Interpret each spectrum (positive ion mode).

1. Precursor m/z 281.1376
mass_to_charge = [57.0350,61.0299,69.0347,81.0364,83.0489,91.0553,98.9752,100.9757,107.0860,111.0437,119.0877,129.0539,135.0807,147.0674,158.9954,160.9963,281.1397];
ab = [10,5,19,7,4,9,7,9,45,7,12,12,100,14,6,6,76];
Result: Tentative composition C15H21O5+. This scan alone may not settle the call. Estimated probability 0.88. Observed at 0.6 min.

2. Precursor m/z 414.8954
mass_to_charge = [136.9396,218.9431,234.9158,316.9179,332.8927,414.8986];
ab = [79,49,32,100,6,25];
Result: Reads as inorganic or metal-containing ion. Estimated probability 0.80. Observed at 0.5 min.

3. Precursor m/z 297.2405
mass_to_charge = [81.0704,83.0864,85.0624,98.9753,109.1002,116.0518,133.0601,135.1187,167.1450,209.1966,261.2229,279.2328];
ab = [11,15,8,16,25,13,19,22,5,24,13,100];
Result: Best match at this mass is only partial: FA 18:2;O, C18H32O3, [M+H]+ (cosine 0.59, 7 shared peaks). Formula candidates: C18H33O3+ (40% of fragment height). If right, neutral C18H32O3, [M+H]+. Precursor loses H2O to 279.2328. Low-mass fragments fit 83.0864 C6H11+, 81.0704 C6H9+. Observed at 0.8 min.

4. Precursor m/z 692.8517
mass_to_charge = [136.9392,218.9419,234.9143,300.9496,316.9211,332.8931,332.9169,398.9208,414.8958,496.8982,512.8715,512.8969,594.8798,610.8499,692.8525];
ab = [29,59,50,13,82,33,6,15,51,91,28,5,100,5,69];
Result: Reads as inorganic or metal-containing ion. Estimated probability 0.80. Observed at 0.4 min.

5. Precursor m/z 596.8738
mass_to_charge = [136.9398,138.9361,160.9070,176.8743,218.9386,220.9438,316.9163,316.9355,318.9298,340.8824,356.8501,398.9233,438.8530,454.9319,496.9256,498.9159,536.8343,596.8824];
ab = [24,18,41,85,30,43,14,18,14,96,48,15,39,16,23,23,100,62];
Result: Reads as inorganic or metal-containing ion. This scan alone may not settle the call. Estimated probability 0.78. Observed at 0.5 min.

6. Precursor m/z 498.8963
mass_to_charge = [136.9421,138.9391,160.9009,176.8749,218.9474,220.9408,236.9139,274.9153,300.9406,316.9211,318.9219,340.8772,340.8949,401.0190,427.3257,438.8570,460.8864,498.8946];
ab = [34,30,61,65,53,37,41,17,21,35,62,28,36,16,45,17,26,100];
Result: Reads as inorganic or metal-containing ion. This scan alone may not settle the call. Estimated probability 0.64. Observed at 0.5 min.

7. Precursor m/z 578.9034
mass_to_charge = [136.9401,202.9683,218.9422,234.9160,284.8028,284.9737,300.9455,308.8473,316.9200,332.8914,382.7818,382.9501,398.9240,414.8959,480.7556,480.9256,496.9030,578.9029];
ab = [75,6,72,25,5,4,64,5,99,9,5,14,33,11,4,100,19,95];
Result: Reads as inorganic or metal-containing ion. Estimated probability 0.80. Observed at 0.4 min.

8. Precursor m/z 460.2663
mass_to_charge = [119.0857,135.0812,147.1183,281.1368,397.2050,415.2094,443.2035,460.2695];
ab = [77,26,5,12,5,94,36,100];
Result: Tentative composition C26H38NO6+. Estimated probability 0.59. Observed at 0.8 min.

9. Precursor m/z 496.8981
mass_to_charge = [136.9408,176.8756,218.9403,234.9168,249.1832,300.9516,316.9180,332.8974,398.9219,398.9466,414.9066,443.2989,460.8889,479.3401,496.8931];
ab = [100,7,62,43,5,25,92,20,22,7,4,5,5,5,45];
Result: Reads as inorganic or metal-containing ion. Estimated probability 0.80. Observed at 0.5 min.

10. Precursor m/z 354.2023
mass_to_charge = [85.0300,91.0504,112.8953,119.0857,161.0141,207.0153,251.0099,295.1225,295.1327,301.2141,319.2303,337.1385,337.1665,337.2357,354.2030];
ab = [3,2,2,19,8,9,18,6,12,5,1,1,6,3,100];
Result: Tentative composition C17H33KNO4+. Another ion of the same compound would help confirm this. Observed at 0.5 min.

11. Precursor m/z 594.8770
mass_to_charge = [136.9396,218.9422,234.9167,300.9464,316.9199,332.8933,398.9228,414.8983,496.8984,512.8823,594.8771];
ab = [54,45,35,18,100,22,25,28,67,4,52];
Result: Reads as inorganic or metal-containing ion. Estimated probability 0.80. Observed at 0.4 min.

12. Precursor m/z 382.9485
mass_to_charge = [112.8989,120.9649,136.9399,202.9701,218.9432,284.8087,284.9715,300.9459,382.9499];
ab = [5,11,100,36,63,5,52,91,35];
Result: Reads as inorganic or metal-containing ion. Estimated probability 0.80. Observed at 0.5 min.

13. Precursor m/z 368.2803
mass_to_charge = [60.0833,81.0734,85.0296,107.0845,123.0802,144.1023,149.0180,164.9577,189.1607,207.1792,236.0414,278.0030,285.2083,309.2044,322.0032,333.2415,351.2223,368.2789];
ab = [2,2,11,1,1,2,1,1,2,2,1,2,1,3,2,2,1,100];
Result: Tentative composition C21H38NO4+. This scan alone may not settle the call. Observed at 0.6 min.

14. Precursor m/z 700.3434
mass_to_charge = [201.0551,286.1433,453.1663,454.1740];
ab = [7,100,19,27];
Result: Formula candidates: C34H55NO12P+ (96% of fragment height). Observed at 0.7 min.

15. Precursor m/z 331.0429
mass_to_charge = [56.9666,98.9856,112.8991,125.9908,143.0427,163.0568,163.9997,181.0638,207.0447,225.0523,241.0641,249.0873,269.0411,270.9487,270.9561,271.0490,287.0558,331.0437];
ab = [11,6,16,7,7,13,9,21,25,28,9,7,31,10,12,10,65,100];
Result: Precursor loses CO2 to 287.0558. Observed at 0.5 min.

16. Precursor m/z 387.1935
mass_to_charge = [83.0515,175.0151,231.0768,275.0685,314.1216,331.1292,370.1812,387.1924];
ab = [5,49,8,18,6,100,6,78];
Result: Tentative composition C19H32O6P+. Estimated probability 0.66. Observed at 0.7 min.
Chance of each structure for C19H31O6P [M+H]+: CC(C)(C)c1ccc(OP2(=O)OCC(CO)(CO)CO2)c(C(C)(C)C)c1 (in silico) (0.18); none of these (0.82)

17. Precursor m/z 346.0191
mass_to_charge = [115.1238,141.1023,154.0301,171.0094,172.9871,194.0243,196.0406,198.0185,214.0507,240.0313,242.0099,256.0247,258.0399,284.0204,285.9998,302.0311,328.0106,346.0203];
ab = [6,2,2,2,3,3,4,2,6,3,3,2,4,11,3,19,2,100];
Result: Reads as metal adduct ion. Estimated probability 0.65. Observed at 0.5 min.

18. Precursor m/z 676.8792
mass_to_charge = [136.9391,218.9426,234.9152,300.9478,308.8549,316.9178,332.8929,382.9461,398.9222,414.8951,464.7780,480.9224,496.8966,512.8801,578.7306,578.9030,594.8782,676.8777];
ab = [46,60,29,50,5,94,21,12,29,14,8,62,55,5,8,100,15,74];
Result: Reads as inorganic or metal-containing ion. Estimated probability 0.80. Observed at 0.4 min.

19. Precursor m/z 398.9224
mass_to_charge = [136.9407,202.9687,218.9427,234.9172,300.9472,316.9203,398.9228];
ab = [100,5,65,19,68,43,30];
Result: Reads as inorganic or metal-containing ion. Estimated probability 0.80. Observed at 0.5 min.

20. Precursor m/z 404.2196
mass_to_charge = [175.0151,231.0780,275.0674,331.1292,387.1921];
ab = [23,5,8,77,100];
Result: Reads as metal adduct ion. Estimated probability 0.57. Observed at 0.7 min.

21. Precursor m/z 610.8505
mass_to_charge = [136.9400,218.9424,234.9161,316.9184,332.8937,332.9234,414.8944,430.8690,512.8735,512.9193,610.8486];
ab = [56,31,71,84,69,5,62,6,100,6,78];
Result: Reads as inorganic or metal-containing ion. Estimated probability 0.80. Observed at 0.4 min.

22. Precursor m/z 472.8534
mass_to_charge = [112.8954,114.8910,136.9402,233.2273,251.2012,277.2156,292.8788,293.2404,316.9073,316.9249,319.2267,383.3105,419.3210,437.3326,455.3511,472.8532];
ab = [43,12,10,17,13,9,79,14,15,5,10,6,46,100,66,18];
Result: Reads as inorganic or metal-containing ion. This scan alone may not settle the call. Estimated probability 0.69. Observed at 0.5 min.

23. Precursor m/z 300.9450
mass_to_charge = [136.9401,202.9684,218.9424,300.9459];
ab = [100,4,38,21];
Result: Reads as inorganic or metal-containing ion. Estimated probability 0.80. Observed at 0.4 min.

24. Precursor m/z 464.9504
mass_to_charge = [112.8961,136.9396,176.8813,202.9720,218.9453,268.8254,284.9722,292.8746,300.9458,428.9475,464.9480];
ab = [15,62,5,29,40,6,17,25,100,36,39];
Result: Reads as inorganic or metal-containing ion. Estimated probability 0.80. Observed at 0.5 min.

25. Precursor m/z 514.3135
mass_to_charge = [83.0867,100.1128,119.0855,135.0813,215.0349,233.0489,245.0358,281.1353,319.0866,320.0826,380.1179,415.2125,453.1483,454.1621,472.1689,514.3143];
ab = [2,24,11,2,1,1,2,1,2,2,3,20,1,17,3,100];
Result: Low-mass fragments fit 135.0813 C9H11O+, 119.0855 C9H11+, 100.1128 C6H14N+. Observed at 0.8 min.

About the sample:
Species: Homo sapiens
This injection: time: visit 4; material: plasma; clinical group: metabolic syndrome
Data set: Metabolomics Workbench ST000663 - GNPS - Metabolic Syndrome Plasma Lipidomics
